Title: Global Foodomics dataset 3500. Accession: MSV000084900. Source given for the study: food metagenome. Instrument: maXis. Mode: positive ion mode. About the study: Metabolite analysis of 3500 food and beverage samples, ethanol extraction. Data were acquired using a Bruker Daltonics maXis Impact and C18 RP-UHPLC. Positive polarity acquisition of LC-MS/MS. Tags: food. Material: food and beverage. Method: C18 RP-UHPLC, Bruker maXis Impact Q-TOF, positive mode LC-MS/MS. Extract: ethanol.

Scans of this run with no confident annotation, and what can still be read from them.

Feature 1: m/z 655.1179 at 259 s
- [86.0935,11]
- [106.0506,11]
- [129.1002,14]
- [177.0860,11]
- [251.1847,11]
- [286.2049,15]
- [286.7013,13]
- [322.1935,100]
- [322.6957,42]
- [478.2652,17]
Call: No confident formula. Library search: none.

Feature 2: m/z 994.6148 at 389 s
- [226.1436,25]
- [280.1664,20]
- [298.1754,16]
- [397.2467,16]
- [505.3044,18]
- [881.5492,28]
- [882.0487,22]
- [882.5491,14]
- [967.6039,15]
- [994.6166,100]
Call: Best ion formula, uncertain: C50H94NO14P2+. This ion alone may not settle the call.
Peaks:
226.1436 = C12H20NO3+
298.1754 = C12H29NO5P+
397.2467 = C22H38O4P+
967.6039 = C49H93O14P2+ (HCN lost)
994.6166 = C50H94NO14P2+ precursor

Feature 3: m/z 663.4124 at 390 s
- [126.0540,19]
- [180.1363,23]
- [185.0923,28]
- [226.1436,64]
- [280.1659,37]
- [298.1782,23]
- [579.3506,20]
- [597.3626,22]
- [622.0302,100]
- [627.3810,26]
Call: No confident formula. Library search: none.
